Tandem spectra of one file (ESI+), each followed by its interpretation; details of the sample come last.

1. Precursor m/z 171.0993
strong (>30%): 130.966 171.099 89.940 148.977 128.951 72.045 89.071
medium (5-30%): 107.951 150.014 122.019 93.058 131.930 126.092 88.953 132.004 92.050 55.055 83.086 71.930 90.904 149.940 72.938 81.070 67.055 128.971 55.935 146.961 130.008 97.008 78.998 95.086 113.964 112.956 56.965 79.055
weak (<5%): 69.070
Tentative composition C12H12N+. What was isolated is the M+1 isotope of that ion. Eluted at 2.0 min.

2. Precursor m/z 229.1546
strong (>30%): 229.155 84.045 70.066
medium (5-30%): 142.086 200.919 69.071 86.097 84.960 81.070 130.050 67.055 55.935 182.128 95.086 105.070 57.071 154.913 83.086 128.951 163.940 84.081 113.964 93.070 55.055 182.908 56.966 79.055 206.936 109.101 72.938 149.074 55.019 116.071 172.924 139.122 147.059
Tentative composition C11H21N2O3+. A better scan would help confirm this. Eluted at 2.0 min.
Peak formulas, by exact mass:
229.155 C11H21N2O3+ precursor
142.086 C7H12NO2+ (loss of C4H9NO)
139.122 C8H15N2+ (loss of C3H6O3)
130.050 C5H8NO3+ (loss of C6H13N)
116.071 C5H10NO2+ (loss of C6H11NO)
109.101 C8H13+ (loss of C3H8N2O3)
105.070 C8H9+ (loss of C3H12N2O3)
95.086 C7H11+ (loss of C4H10N2O3)
93.070 C7H9+ (loss of C4H12N2O3)
86.097 C5H12N+ (loss of C6H9NO3)
84.081 C5H10N+ (loss of C6H11NO3)
84.045 C4H6NO+ (loss of C7H15NO2)
83.086 C6H11+ (loss of C5H10N2O3)
81.070 C6H9+ (loss of C5H12N2O3)
79.055 C6H7+ (loss of C5H14N2O3)
70.066 C4H8N+ (loss of C7H13NO3)
69.071 C5H9+ (loss of C6H12N2O3)
67.055 C5H7+ (loss of C6H14N2O3)
57.071 C4H9+ (loss of C7H12N2O3)
55.055 C4H7+ (loss of C7H14N2O3)
55.019 C3H3O+ (loss of C8H18N2O2)

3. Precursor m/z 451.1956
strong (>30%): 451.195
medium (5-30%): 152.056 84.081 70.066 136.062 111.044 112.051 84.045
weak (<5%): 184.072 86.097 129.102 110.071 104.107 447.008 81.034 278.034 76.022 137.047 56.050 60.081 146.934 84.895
Low-mass fragments fit 112.051 C4H6N3O+, 110.071 C5H8N3+, 104.107 C5H14NO+, 86.097 C5H12N+, 84.081 C5H10N+, 84.045 C4H6NO+, 81.034 C5H5O+, 70.066 C4H8N+, 60.081 C3H10N+, 56.050 C3H6N+. Often a marker: 110.071 (histidine immonium), 104.107 (choline), 84.081 (lysine or pipecolate immonium); isomers are possible. Eluted at 2.0 min.

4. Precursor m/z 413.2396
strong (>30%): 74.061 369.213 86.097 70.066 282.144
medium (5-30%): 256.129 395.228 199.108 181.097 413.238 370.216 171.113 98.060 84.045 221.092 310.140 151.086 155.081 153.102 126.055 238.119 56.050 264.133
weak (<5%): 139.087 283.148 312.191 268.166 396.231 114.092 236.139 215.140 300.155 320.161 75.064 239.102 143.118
Tentative composition C19H33N4O6+. Eluted at 2.0 min.
Peak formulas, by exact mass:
413.238 C19H33N4O6+ precursor
395.228 C19H31N4O5+ (loss of H2O)
369.213 C17H29N4O5+ (loss of C2H4O)
312.191 C15H26N3O4+ (loss of C4H7NO2)
310.140 C14H20N3O5+ (loss of C5H13NO)
282.144 C13H20N3O4+ (loss of C6H13NO2)
268.166 C13H22N3O3+ (loss of C6H11NO3)
256.129 C11H18N3O4+ (loss of C8H15NO2)
238.119 C11H16N3O3+ (loss of C8H17NO3)
221.092 C11H13N2O3+ (loss of C8H20N2O3)
199.108 C9H15N2O3+
181.097 C9H13N2O2+
171.113 C8H15N2O2+
155.081 C7H11N2O2+
153.102 C8H13N2O+
151.086 C8H11N2O+
139.087 C7H11N2O+
126.055 C6H8NO2+
98.060 C5H8NO+
86.097 C5H12N+
84.045 C4H6NO+
74.061 C3H8NO+
70.066 C4H8N+
56.050 C3H6N+

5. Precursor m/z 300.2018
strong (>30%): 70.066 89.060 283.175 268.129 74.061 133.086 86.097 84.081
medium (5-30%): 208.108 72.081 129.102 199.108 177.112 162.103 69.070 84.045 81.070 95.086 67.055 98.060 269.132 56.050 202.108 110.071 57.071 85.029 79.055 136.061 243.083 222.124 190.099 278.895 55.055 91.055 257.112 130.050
Tentative composition C12H30NO7+. A better scan would help confirm this. Eluted at 2.1 min.
Peak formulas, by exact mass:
283.175 C12H27O7+ (loss of NH3)
202.108 C9H16NO4+ (loss of C3H14O3)
133.086 C6H13O3+ (loss of C6H17NO4)
95.086 C7H11+
91.055 C7H7+
89.060 C4H9O2+
85.029 C4H5O2+
81.070 C6H9+
79.055 C6H7+
69.070 C5H9+
67.055 C5H7+
57.071 C4H9+
55.055 C4H7+

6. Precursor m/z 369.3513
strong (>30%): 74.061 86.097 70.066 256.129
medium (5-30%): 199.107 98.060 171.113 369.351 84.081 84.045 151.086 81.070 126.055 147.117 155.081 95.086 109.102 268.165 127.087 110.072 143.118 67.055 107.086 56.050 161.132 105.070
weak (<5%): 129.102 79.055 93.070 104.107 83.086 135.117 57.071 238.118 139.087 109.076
Low-mass fragments fit 161.132 C12H17+, 147.117 C11H15+, 109.102 C8H13+, 107.086 C8H11+, 105.070 C8H9+, 98.060 C5H8NO+, 95.086 C7H11+, 86.097 C5H12N+, 84.081 C5H10N+, 84.045 C4H6NO+, 81.070 C6H9+, 74.061 C3H8NO+, 70.066 C4H8N+, 67.055 C5H7+, 56.050 C3H6N+. Often a marker: 86.097 (leucine or isoleucine immonium), 84.081 (lysine or pipecolate immonium), 84.045 (glutamate or glutamine fragment); isomers are possible. Eluted at 2.0 min.

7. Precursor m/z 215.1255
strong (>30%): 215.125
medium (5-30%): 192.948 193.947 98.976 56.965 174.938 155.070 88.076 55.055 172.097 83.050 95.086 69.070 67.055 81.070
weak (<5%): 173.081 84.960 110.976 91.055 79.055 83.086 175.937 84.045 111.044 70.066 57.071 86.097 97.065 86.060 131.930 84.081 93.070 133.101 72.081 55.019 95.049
Low-mass fragments fit 86.097 C5H12N+, 84.081 C5H10N+, 72.081 C4H10N+, 70.066 C4H8N+, 57.071 C4H9+. Often a marker: 86.097 (leucine or isoleucine immonium), 84.081 (lysine or pipecolate immonium), 70.066 (proline immonium); isomers are possible. Eluted at 2.0 min.

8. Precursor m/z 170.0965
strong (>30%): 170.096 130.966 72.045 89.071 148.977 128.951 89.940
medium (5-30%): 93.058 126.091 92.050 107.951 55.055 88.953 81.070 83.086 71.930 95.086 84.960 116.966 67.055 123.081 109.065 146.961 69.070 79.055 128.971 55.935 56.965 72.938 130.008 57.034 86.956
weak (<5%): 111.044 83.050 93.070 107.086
Tentative composition C12H12N+. Much of the strong signal is not assigned to this ion. Eluted at 1.9 min.

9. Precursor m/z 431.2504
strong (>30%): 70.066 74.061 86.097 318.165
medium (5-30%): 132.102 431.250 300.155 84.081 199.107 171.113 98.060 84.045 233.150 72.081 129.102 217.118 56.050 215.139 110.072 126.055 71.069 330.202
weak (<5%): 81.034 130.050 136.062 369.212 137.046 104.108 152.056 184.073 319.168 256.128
Ion C19H35N4O7+, likely [M+H]+ of C19H34N4O7; structure open. Eluted at 2.0 min.
Peak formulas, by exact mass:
431.250 C19H35N4O7+ precursor
330.202 C15H28N3O5+ (loss of C4H7NO2)
318.165 C13H24N3O6+ (loss of C6H11NO)
300.155 C13H22N3O5+ (loss of C6H13NO2)
233.150 C10H21N2O4+ (loss of C9H14N2O3)
217.118 C9H17N2O4+
215.139 C10H19N2O3+
199.107 C9H15N2O3+
171.113 C8H15N2O2+
132.102 C6H14NO2+
130.050 C5H8NO3+
129.102 C6H13N2O+
126.055 C6H8NO2+
110.072 C5H8N3+
98.060 C5H8NO+
86.097 C5H12N+
84.081 C5H10N+
84.045 C4H6NO+
81.034 C5H5O+
74.061 C3H8NO+
72.081 C4H10N+
70.066 C4H8N+
56.050 C3H6N+
Possible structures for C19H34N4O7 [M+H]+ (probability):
CCC(C)C(NC(=O)C(NC(=O)C1CCCN1C(=O)C(N)C(C)O)C(C)O)C(=O)O (in silico) (0.07)
CC(C)CC(NC(=O)C(NC(=O)C1CCCN1C(=O)C(N)C(C)O)C(C)O)C(=O)O (in silico) (0.06)
none of these (0.87)

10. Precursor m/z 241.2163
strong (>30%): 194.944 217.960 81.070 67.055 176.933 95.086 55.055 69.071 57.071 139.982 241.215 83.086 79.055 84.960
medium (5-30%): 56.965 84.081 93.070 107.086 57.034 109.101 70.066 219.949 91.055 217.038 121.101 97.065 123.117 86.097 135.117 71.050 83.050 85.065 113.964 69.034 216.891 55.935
Low-mass fragments fit 123.117 C9H15+, 109.101 C8H13+, 95.086 C7H11+, 85.065 C5H9O+, 83.086 C6H11+, 83.050 C5H7O+, 81.070 C6H9+, 71.050 C4H7O+, 69.071 C5H9+, 69.034 C4H5O+, 67.055 C5H7+, 57.071 C4H9+, 57.034 C3H5O+, 55.055 C4H7+. Eluted at 2.0 min.

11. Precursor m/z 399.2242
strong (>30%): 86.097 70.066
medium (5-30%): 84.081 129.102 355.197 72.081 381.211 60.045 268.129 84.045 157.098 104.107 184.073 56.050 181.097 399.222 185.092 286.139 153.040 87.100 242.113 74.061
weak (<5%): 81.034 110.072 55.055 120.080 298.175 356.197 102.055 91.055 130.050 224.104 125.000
Tentative composition C18H31N4O6+. This spectrum alone may not be enough to confirm it. Eluted at 2.0 min.
Peak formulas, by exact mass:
399.222 C18H31N4O6+ precursor
355.197 C16H27N4O5+ (loss of C2H4O)
286.139 C12H20N3O5+ (loss of C6H11NO)
268.129 C12H18N3O4+ (loss of C6H13NO2)
242.113 C10H16N3O4+ (loss of C8H15NO2)
185.092 C8H13N2O3+
181.097 C9H13N2O2+
157.098 C7H13N2O2+
129.102 C6H13N2O+
120.080 C8H10N+
110.072 C5H8N3+
104.107 C5H14NO+
86.097 C5H12N+
84.081 C5H10N+
84.045 C4H6NO+
81.034 C5H5O+
74.061 C3H8NO+
72.081 C4H10N+
70.066 C4H8N+
60.045 C2H6NO+
56.050 C3H6N+
55.055 C4H7+

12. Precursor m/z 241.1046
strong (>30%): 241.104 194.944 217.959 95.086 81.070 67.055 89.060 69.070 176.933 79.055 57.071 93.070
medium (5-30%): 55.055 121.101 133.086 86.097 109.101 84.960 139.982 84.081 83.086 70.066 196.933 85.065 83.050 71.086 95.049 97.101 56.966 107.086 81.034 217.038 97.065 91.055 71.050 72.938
Low-mass fragments fit 109.101 C8H13+, 97.101 C7H13+, 97.065 C6H9O+, 95.086 C7H11+, 91.055 C7H7+, 89.060 C4H9O2+, 86.097 C5H12N+, 85.065 C5H9O+, 84.081 C5H10N+, 83.086 C6H11+, 83.050 C5H7O+, 81.070 C6H9+, 79.055 C6H7+, 71.086 C5H11+, 71.050 C4H7O+, 70.066 C4H8N+, 69.070 C5H9+, 67.055 C5H7+, 57.071 C4H9+, 55.055 C4H7+. Often a marker: 89.060 (polyethylene glycol unit), 86.097 (leucine or isoleucine immonium), 84.081 (lysine or pipecolate immonium); isomers are possible. Eluted at 2.0 min.

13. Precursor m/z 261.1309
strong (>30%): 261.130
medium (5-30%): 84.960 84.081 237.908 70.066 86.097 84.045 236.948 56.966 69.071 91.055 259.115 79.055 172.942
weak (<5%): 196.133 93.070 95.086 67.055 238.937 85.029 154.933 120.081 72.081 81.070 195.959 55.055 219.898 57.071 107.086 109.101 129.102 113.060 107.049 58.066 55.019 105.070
Low-mass fragments fit 120.081 C8H10N+, 109.101 C8H13+, 107.086 C8H11+, 105.070 C8H9+, 95.086 C7H11+, 93.070 C7H9+, 91.055 C7H7+, 86.097 C5H12N+, 84.081 C5H10N+, 84.045 C4H6NO+, 81.070 C6H9+, 79.055 C6H7+, 72.081 C4H10N+, 70.066 C4H8N+, 69.071 C5H9+, 67.055 C5H7+, 58.066 C3H8N+, 57.071 C4H9+, 55.055 C4H7+, 55.019 C3H3O+. Often a marker: 120.081 (phenylalanine immonium), 91.055 (benzyl or tropylium), 86.097 (leucine or isoleucine immonium); isomers are possible. Eluted at 2.0 min.

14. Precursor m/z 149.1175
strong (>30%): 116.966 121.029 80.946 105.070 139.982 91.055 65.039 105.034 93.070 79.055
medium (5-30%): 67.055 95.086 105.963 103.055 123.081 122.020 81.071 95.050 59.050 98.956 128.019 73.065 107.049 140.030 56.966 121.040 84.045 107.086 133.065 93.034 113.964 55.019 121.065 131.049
Tentative composition C7H17O3+. This spectrum alone may not be enough to confirm it. Eluted at 2.1 min.

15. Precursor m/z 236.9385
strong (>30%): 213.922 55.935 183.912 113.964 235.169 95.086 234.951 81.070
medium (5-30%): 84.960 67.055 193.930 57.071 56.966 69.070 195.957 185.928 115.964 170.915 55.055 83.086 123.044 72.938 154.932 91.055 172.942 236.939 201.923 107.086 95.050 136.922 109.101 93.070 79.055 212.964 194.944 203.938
Likely inorganic or metal-containing ion. A better scan would help confirm this. Eluted at 1.9 min.

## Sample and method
Organism or sample type: Mus musculus
Acquired on: Q Exactive
Method: C8 column, positive mode, Q Exactive
Latitude and longitude as deposited: 35.19 N, 97.44 W
Material: heart slices
Extract: methanol-water (1:1)
Project: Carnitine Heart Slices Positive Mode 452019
